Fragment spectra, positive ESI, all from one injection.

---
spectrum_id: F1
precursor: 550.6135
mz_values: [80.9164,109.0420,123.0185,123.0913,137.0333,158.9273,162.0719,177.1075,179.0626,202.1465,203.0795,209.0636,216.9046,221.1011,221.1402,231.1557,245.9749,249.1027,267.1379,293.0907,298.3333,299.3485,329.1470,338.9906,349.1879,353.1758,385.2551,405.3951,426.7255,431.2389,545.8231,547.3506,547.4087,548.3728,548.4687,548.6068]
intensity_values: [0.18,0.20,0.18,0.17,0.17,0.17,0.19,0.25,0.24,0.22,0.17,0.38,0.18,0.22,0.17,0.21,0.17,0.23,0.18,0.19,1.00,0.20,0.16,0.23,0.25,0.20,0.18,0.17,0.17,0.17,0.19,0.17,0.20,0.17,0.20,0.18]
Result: Low-mass fragments fit 123.0913 C7H11N2+, 123.0185 C5H3N2O2+. tR 9.1 min.

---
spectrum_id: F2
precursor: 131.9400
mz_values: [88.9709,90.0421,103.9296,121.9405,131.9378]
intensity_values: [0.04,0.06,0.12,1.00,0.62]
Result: Reads as inorganic or metal-containing ion. (p = 0.65). tR 9.3 min.

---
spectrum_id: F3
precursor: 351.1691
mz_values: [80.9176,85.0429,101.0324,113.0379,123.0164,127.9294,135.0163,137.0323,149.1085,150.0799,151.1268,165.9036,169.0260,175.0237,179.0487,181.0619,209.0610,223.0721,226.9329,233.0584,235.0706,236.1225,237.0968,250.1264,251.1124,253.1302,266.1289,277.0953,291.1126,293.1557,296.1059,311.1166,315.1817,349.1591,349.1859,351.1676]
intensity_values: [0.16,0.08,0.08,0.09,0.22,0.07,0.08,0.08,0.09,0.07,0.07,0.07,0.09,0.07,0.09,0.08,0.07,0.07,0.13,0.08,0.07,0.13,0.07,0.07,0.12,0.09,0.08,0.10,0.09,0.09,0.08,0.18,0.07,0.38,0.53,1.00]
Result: Low-mass fragments fit 113.0379 C9H5+. tR 9.5 min.

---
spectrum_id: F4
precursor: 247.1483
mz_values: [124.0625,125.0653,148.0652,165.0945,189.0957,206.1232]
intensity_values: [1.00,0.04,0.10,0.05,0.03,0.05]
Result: Tentative formulas, best first: C11H23N2O2S+ (score 0.32, explains 49%). tR 9.9 min.

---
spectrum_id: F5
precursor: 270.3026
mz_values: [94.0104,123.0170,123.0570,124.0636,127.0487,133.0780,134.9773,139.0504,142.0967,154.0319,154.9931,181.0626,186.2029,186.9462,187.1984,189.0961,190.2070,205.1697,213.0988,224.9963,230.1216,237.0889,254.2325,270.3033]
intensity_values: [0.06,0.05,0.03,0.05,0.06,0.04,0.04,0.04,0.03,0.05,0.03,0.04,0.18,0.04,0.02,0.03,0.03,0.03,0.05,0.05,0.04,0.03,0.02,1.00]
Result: Unknown. tR 9.9 min.

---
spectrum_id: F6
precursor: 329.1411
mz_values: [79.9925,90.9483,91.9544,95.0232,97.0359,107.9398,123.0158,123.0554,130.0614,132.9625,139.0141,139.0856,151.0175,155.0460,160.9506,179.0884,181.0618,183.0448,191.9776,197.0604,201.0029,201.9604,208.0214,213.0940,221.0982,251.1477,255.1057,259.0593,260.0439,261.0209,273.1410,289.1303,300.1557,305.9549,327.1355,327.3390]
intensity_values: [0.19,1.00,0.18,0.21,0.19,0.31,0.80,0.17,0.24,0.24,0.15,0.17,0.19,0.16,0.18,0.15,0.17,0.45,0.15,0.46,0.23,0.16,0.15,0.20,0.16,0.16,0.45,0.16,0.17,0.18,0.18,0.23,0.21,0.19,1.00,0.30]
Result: Low-mass fragments fit 123.0554 C6H7N2O+, 95.0232 C4H3N2O+. tR 10.1 min.

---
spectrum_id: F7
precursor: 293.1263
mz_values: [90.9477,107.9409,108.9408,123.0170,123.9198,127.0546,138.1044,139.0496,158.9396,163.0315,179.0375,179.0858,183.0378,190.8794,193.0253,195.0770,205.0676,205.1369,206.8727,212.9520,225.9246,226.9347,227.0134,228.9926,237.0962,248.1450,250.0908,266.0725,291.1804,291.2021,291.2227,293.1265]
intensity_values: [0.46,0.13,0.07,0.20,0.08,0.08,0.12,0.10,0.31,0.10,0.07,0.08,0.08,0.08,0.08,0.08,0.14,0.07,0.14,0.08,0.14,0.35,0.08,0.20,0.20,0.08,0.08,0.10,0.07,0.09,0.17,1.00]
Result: Low-mass fragments fit 139.0496 C6H7N2O2+, 127.0546 C10H7+. tR 10.1 min.

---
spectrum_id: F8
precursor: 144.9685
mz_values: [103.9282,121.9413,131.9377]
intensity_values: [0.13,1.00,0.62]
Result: Reads as inorganic or metal-containing ion. (p = 0.80). tR 10.2 min.

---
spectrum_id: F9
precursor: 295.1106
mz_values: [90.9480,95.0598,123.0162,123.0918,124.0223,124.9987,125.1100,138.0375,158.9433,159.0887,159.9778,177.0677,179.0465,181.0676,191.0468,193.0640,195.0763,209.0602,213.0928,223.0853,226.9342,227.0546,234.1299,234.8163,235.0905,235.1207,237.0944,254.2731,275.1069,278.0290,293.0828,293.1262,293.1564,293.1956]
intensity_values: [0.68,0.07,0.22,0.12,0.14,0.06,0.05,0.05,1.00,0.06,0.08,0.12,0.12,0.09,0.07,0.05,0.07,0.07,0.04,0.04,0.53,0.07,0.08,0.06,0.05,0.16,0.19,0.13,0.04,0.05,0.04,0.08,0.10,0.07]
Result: Low-mass fragments fit 123.0918 C7H11N2+, 95.0598 C5H7N2+. tR 10.4 min.

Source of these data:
MS platform: maXis
Run type: blank
Title: 20200205 FecalKit LCMS Evaluation
Keywords: fecal, swabs
Accession: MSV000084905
